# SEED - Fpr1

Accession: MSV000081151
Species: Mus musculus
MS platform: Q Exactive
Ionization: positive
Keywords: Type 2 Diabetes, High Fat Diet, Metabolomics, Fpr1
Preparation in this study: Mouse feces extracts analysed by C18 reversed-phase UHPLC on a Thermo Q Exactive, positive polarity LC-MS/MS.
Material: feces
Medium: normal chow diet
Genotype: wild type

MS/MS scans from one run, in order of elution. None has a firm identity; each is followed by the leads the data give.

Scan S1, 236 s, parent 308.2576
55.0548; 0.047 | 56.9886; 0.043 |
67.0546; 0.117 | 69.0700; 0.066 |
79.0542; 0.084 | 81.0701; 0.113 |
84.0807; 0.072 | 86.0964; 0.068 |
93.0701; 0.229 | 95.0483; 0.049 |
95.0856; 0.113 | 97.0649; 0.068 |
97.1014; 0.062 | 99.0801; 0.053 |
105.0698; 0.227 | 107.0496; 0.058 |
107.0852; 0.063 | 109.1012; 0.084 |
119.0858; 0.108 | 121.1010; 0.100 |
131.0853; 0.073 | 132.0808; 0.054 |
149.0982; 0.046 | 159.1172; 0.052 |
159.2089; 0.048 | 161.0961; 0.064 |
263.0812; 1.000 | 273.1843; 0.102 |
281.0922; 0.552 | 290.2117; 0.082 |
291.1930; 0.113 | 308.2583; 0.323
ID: Ion formula probably C19H34NO2+. This ion alone may not settle the call. Much of the strong signal is not assigned to this ion.

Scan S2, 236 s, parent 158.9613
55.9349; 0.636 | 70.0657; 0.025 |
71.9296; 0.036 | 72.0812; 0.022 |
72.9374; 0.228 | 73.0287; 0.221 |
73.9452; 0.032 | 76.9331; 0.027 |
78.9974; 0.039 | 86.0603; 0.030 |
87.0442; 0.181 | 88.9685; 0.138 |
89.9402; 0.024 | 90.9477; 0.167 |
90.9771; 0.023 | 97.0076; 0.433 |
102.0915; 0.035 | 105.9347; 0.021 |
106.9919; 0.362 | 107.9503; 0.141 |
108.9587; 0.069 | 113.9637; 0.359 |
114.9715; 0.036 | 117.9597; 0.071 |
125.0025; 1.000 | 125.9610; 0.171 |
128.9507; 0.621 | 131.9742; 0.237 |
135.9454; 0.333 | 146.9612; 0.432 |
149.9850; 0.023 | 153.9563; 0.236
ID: Likely inorganic or metal-containing ion. (p = 0.80)

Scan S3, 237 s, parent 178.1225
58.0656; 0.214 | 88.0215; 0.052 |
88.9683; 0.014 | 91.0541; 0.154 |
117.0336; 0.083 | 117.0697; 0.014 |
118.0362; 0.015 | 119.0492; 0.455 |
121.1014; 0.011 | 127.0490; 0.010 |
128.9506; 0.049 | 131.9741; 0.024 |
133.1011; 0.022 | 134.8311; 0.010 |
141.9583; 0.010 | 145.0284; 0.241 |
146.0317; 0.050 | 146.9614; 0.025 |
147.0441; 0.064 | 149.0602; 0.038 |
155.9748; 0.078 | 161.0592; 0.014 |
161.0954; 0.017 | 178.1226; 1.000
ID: Likely formula C11H16NO ([M]+, ion C11H16NO+). A better scan would help confirm this. (p = 0.77).
Peak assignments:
- 58.0656: C3H8N+
- 91.0541: C7H7+ (loss of C4H9NO)
- 119.0492: C8H7O+ (loss of C3H9N)
- 133.1011: C10H13+ (loss of CH3NO)
- 178.1226: C11H16NO+ precursor
Chance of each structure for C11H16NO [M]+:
- (3-formylphenyl)methyl-trimethylazanium, C[N+](C)(C)Cc1cccc(C=O)c1, p=0.23
- trimethyl(phenacyl)azanium, C[N+](C)(C)CC(=O)c1ccccc1, p=0.13
- (2-formylphenyl)methyl-trimethylazanium, C[N+](C)(C)Cc1ccccc1C=O, p=0.08
- (4-formylphenyl)methyl-trimethylazanium, C[N+](C)(C)Cc1ccc(C=O)cc1, p=0.03
- not listed, p=0.53

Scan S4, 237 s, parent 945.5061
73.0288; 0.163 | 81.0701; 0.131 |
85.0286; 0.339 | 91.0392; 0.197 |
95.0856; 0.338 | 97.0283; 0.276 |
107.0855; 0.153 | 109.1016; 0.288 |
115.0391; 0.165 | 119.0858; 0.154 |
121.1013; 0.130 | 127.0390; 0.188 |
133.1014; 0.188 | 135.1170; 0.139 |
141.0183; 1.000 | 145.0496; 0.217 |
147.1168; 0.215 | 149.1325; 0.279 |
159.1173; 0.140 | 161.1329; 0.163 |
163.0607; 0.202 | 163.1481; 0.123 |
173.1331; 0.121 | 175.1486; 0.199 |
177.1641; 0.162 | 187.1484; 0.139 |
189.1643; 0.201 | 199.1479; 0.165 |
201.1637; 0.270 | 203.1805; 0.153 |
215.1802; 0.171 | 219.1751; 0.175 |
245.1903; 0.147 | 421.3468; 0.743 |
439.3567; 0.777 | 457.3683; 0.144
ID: Likely formula C47H76O19 ([M+H]+, ion C47H77O19+). (p = 0.99).
Peak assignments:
- 73.0288: C3H5O2+
- 81.0701: C6H9+
- 85.0286: C4H5O2+
- 91.0392: C3H7O3+
- 95.0856: C7H11+
- 97.0283: C5H5O2+
- 107.0855: C8H11+
- 109.1016: C8H13+
- 115.0391: C5H7O3+
- 119.0858: C9H11+
- 121.1013: C9H13+
- 127.0390: C6H7O3+
- 133.1014: C10H13+
- 135.1170: C10H15+
- 141.0183: C6H5O4+
- 145.0496: C6H9O4+
- 147.1168: C11H15+
- 149.1325: C11H17+
- 159.1173: C12H15+
- 161.1329: C12H17+
- 163.0607: C6H11O5+
- 163.1481: C12H19+
- 173.1331: C13H17+
- 175.1486: C13H19+
- 177.1641: C13H21+
- 187.1484: C14H19+
- 189.1643: C14H21+
- 199.1479: C15H19+
- 201.1637: C15H21+
- 215.1802: C16H23+
- 219.1751: C15H23O+
- 245.1903: C17H25O+
- 421.3468: C30H45O+
- 439.3567: C30H47O2+
- 457.3683: C30H49O3+
Chance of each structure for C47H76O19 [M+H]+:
- Kudzusaponin SA2, CC1(C)CC2C3=CCC4C5(C)CCC(OC6OC(C(=O)O)C(O)C(O)C6OC6OC(CO)C(O)C(O)C6O)C(C)(CO)C5CCC4(C)C3(C)CCC2(C)C(OC2OCC(O)C(O)C2O)C1O, p=0.15
- not listed, p=0.85

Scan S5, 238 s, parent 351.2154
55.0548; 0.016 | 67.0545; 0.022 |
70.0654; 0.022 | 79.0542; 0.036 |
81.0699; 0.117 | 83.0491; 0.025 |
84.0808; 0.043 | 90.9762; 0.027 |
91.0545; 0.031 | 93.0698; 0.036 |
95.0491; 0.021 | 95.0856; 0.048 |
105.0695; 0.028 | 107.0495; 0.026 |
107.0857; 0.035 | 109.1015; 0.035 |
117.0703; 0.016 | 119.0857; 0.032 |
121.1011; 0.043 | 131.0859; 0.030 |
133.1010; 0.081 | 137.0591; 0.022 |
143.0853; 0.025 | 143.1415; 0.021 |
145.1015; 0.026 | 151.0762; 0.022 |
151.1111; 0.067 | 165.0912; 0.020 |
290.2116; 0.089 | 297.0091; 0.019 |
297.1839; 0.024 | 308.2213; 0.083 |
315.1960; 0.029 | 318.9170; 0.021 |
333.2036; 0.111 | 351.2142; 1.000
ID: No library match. No confident formula. Losses from the precursor: 3 H2O to 297.1839. Low-mass fragments fit 145.1015 C11H13+, 143.0853 C11H11+, 133.1010 C10H13+, 131.0859 C10H11+, 121.1011 C9H13+, 119.0857 C9H11+, 117.0703 C9H9+, 109.1015 C8H13+, 107.0857 C8H11+, 107.0495 C7H7O+, 105.0695 C8H9+, 95.0856 C7H11+, 95.0491 C6H7O+, 93.0698 C7H9+, 91.0545 C7H7+, 84.0808 C5H10N+, 83.0491 C5H7O+, 81.0699 C6H9+, 79.0542 C6H7+, 70.0654 C4H8N+, 67.0545 C5H7+, 55.0548 C4H7+. Often a marker: 91.0545 (benzyl or tropylium), 84.0808 (lysine or pipecolate immonium), 70.0654 (proline immonium); isomers are possible.

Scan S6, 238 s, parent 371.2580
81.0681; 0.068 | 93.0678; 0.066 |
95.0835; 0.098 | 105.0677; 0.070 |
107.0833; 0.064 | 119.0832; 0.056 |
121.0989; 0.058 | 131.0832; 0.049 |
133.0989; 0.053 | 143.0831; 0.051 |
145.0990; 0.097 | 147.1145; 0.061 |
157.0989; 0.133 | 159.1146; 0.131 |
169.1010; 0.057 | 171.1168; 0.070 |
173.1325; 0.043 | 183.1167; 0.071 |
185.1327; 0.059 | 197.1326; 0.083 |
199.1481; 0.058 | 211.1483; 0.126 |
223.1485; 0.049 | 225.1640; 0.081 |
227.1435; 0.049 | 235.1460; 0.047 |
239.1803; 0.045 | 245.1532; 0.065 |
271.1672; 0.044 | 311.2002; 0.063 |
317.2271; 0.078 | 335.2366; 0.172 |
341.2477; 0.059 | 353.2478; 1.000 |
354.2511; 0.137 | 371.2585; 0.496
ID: Likely formula C24H38O5 ([M+H-2H2O]+, ion C24H35O3+). Likely class: Steroids and steroid derivatives. (p = 0.79).
Peak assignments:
- 169.1010: C13H13+
- 171.1168: C13H15+
- 173.1325: C13H17+
- 183.1167: C14H15+
- 185.1327: C14H17+
- 197.1326: C15H17+
- 199.1481: C15H19+
- 211.1483: C16H19+
- 223.1485: C17H19+
- 225.1640: C17H21+
- 227.1435: C16H19O+
- 239.1803: C18H23+
- 245.1532: C16H21O2+
- 311.2002: C21H27O2+ (loss of C3H8O)
- 317.2271: C24H29+ (loss of 3 H2O)
- 335.2366: C24H31O+ (loss of 2 H2O)
- 341.2477: C23H33O2+ (loss of CH2O)
- 353.2478: C24H33O2+ (loss of H2O)
- 371.2585: C24H35O3+ precursor
Chance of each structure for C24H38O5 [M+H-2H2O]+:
- CC(CCC(=O)O)C1CCC2C3C(=CC(O)C12C)C1(C)CCC(O)CC1CC3O, p=0.12
- CC(CCC(=O)O)C1CCC2C3C(=O)C(O)C4CC(O)CCC4(C)C3CCC12C, p=0.10
- CC(CCC(=O)O)C1CCC2C3C(O)C=C4CC(O)CCC4(C)C3C(O)CC12C, p=0.03
- not listed, p=0.75

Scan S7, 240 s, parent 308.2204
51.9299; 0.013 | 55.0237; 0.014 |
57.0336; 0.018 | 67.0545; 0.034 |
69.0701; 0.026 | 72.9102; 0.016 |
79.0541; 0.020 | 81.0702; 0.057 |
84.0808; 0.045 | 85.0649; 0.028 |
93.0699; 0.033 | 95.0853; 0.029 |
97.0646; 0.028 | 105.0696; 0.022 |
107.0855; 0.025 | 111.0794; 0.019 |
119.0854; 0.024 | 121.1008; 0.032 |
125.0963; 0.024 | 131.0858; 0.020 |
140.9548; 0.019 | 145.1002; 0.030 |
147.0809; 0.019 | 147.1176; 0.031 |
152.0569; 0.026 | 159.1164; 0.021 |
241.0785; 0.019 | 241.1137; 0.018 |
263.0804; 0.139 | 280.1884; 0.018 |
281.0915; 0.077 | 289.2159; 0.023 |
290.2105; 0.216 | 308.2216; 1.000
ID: Ion formula probably C18H30NO3+. A better scan would help confirm this. (p = 0.90).
Peak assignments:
- 57.0336: C3H5O+
- 67.0545: C5H7+
- 69.0701: C5H9+
- 79.0541: C6H7+
- 81.0702: C6H9+
- 84.0808: C5H10N+
- 85.0649: C5H9O+
- 93.0699: C7H9+
- 95.0853: C7H11+
- 97.0646: C6H9O+
- 105.0696: C8H9+
- 107.0855: C8H11+
- 119.0854: C9H11+
- 121.1008: C9H13+
- 125.0963: C8H13O+
- 131.0858: C10H11+
- 145.1002: C11H13+
- 147.0809: C10H11O+
- 147.1176: C11H15+
- 159.1164: C12H15+
- 290.2105: C18H28NO2+ (loss of H2O)
- 308.2216: C18H30NO3+ precursor

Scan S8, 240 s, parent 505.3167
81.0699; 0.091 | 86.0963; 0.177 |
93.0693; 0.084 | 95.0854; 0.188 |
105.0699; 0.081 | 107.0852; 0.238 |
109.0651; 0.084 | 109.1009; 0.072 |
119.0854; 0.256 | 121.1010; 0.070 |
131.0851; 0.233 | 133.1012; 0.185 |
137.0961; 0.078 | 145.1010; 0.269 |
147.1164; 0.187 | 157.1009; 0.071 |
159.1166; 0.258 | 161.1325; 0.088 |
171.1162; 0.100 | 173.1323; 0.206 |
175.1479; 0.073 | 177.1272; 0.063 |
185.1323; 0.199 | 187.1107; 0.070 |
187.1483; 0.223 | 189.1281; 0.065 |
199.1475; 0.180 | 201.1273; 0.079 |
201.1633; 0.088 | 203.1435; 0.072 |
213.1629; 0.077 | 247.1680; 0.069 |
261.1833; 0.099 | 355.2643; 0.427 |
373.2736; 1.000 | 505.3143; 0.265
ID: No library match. No confident formula. Losses from the precursor: C5H8O4 to 373.2736. Low-mass fragments fit 173.1323 C13H17+, 171.1162 C13H15+, 161.1325 C12H17+, 159.1166 C12H15+, 157.1009 C12H13+, 147.1164 C11H15+, 145.1010 C11H13+, 137.0961 C9H13O+, 133.1012 C10H13+, 131.0851 C10H11+, 121.1010 C9H13+, 119.0854 C9H11+, 109.1009 C8H13+, 109.0651 C7H9O+, 107.0852 C8H11+, 105.0699 C8H9+, 95.0854 C7H11+, 93.0693 C7H9+, 86.0963 C5H12N+, 81.0699 C6H9+. Often a marker: 86.0963 (leucine or isoleucine immonium); isomers are possible.

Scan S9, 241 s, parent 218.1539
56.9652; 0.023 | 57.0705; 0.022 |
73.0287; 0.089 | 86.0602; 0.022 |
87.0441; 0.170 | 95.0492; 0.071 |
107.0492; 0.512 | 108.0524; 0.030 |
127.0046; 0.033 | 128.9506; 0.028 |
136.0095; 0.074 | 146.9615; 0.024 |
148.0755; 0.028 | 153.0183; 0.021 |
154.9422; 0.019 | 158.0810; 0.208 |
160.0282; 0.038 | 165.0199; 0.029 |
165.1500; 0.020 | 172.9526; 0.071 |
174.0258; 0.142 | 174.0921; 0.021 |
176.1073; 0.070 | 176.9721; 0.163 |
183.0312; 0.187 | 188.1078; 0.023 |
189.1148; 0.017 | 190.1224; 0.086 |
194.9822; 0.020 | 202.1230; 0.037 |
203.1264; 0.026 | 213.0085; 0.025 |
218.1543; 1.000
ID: Ion formula probably C14H20NO+.

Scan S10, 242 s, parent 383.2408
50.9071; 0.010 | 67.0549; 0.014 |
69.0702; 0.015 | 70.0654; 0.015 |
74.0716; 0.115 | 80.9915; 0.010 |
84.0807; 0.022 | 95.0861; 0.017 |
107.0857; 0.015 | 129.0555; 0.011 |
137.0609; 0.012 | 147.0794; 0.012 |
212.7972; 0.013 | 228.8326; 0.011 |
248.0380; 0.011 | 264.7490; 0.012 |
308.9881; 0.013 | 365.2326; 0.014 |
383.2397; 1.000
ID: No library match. No confident formula. Low-mass fragments fit 107.0857 C8H11+, 95.0861 C7H11+, 84.0807 C5H10N+, 74.0716 C2H8N3+, 70.0654 C4H8N+, 69.0702 C5H9+, 67.0549 C5H7+. Often a marker: 84.0807 (lysine or pipecolate immonium); isomers are possible.

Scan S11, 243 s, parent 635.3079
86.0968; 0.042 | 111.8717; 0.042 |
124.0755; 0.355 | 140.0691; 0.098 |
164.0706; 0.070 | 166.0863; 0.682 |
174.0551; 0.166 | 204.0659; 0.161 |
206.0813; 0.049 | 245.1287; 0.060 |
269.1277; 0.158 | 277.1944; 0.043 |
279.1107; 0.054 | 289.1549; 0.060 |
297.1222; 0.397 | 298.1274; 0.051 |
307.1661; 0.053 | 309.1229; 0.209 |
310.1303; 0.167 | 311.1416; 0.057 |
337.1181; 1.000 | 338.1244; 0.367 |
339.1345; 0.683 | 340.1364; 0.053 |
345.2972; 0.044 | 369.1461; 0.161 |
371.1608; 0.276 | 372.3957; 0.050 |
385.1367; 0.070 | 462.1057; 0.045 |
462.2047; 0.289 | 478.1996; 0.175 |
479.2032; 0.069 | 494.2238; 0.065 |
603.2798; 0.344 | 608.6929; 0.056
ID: Likely formula C34H42N4O8 ([M+H]+, ion C34H43N4O8+). Likely class: Tetrapyrroles and derivatives. (p = 0.87).
Peak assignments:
- 86.0968: C5H12N+
- 124.0755: C7H10NO+
- 164.0706: C9H10NO2+
- 166.0863: C9H12NO2+
- 174.0551: C10H8NO2+
- 204.0659: C11H10NO3+
- 206.0813: C11H12NO3+
- 245.1287: C14H17N2O2+
- 269.1277: C16H17N2O2+
- 277.1944: C21H25+
- 289.1549: C16H21N2O3+
- 297.1222: C17H17N2O3+
- 307.1661: C16H23N2O4+
- 309.1229: C18H17N2O3+
- 310.1303: C18H18N2O3+•
- 337.1181: C19H17N2O4+
- 339.1345: C19H19N2O4+
- 369.1461: C20H21N2O5+
- 371.1608: C20H23N2O5+
- 385.1367: C15H21N4O8+
- 462.2047: C31H28NO3+
- 603.2798: C33H39N4O7+ (loss of CH4O)
Chance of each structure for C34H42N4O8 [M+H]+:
- CCC1=C(C)C(Cc2[nH]c(C3c4[nH]c(CC5NC(=O)C(C)=C5CCO)c(C)c4C(=O)C3C(=O)OC)c(CCC(=O)O)c2C)NC1=O (in silico), p=0.12
- not listed, p=0.88

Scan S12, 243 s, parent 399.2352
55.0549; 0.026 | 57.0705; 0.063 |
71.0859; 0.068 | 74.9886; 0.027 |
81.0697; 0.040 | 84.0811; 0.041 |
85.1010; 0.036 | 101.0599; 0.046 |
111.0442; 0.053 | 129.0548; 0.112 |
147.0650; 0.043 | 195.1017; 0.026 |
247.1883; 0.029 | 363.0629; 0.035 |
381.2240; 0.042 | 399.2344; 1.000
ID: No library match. No confident formula. Losses from the precursor: H2O to 381.2240. Low-mass fragments fit 129.0548 C6H9O3+, 111.0442 C6H7O2+, 101.0599 C5H9O2+, 85.1010 C6H13+, 84.0811 C5H10N+, 81.0697 C6H9+, 71.0859 C5H11+, 57.0705 C4H9+, 55.0549 C4H7+. Often a marker: 84.0811 (lysine or pipecolate immonium); isomers are possible.

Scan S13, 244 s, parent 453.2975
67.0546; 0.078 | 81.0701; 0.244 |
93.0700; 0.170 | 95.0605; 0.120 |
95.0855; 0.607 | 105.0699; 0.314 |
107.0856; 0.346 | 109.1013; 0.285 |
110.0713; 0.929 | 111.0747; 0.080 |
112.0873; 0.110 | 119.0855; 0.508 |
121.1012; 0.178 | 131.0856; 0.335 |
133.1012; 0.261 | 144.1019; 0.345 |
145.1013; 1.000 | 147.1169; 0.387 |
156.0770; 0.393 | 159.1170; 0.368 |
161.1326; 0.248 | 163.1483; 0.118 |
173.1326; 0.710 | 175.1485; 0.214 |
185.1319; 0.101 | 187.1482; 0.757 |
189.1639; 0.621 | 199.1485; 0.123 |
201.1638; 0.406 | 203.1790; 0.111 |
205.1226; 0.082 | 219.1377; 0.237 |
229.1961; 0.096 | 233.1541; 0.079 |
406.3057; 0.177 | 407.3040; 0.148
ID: Ion formula probably C29H41O4+. A better scan would help confirm this. (p = 0.80).
Peak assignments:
- 67.0546: C5H7+
- 81.0701: C6H9+
- 93.0700: C7H9+
- 95.0855: C7H11+
- 105.0699: C8H9+
- 107.0856: C8H11+
- 109.1013: C8H13+
- 119.0855: C9H11+
- 121.1012: C9H13+
- 131.0856: C10H11+
- 133.1012: C10H13+
- 145.1013: C11H13+
- 147.1169: C11H15+
- 159.1170: C12H15+
- 161.1326: C12H17+
- 163.1483: C12H19+
- 173.1326: C13H17+
- 175.1485: C13H19+
- 185.1319: C14H17+
- 187.1482: C14H19+
- 189.1639: C14H21+
- 199.1485: C15H19+
- 201.1638: C15H21+
- 203.1790: C15H23+
- 205.1226: C13H17O2+
- 219.1377: C14H19O2+
- 229.1961: C17H25+
- 233.1541: C15H21O2+

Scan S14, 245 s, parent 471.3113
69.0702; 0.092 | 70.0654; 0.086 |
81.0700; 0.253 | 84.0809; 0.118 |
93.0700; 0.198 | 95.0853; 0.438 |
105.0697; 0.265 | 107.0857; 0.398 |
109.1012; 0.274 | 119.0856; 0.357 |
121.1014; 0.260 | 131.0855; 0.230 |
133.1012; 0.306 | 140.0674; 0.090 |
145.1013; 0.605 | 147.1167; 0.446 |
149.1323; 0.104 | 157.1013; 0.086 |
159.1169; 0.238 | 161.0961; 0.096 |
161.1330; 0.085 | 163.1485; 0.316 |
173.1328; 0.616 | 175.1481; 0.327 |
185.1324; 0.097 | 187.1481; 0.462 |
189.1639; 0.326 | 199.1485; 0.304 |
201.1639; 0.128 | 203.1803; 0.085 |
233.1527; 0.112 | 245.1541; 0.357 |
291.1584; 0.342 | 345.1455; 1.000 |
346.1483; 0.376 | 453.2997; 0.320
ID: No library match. No confident formula. Losses from the precursor: H2O to 453.2997. Low-mass fragments fit 173.1328 C13H17+, 163.1485 C12H19+, 161.1330 C12H17+, 159.1169 C12H15+, 157.1013 C12H13+, 149.1323 C11H17+, 147.1167 C11H15+, 145.1013 C11H13+, 133.1012 C10H13+, 131.0855 C10H11+, 121.1014 C9H13+, 119.0856 C9H11+, 109.1012 C8H13+, 107.0857 C8H11+, 105.0697 C8H9+, 95.0853 C7H11+, 93.0700 C7H9+, 84.0809 C5H10N+, 81.0700 C6H9+, 70.0654 C4H8N+, 69.0702 C5H9+.

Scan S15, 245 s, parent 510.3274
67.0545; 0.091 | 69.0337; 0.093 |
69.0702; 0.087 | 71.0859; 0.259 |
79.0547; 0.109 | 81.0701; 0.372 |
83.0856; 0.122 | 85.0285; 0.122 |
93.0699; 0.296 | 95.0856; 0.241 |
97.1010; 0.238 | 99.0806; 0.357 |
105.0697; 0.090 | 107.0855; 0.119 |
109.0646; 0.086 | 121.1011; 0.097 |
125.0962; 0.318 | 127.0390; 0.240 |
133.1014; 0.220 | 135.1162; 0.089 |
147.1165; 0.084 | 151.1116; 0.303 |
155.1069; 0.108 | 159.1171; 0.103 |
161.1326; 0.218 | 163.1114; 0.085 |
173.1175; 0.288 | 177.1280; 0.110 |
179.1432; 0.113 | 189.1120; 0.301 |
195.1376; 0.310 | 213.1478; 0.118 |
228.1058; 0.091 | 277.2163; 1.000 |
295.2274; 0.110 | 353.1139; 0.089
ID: Likely formula C24H44O10 ([M+NH4]+, ion C24H48NO10+). (p = 0.89).
Peak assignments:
- 67.0545: C5H7+
- 69.0337: C4H5O+
- 69.0702: C5H9+
- 71.0859: C5H11+
- 79.0547: C6H7+
- 81.0701: C6H9+
- 83.0856: C6H11+
- 85.0285: C4H5O2+
- 93.0699: C7H9+
- 95.0856: C7H11+
- 97.1010: C7H13+
- 99.0806: C6H11O+
- 105.0697: C8H9+
- 107.0855: C8H11+
- 109.0646: C7H9O+
- 121.1011: C9H13+
- 125.0962: C8H13O+
- 127.0390: C6H7O3+
- 133.1014: C10H13+
- 135.1162: C10H15+
- 147.1165: C11H15+
- 151.1116: C10H15O+
- 155.1069: C9H15O2+
- 159.1171: C12H15+
- 161.1326: C12H17+
- 163.1114: C11H15O+
- 173.1175: C9H17O3+
- 177.1280: C12H17O+
- 179.1432: C12H19O+
- 189.1120: C9H17O4+
- 195.1376: C12H19O2+
- 213.1478: C12H21O3+
- 277.2163: C18H29O2+

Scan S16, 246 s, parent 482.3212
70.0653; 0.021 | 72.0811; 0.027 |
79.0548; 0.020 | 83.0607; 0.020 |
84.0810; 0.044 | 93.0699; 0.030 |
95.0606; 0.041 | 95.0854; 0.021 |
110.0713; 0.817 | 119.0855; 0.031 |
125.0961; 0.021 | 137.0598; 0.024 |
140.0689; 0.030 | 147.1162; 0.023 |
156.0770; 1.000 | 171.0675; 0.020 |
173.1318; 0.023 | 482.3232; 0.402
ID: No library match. Candidate ion formulas, none certain: C25H44N3O6+ (score 0.35, explains 96%). Low-mass fragments fit 110.0713 C5H8N3+. Often a marker: 110.0713 (histidine immonium); isomers are possible.
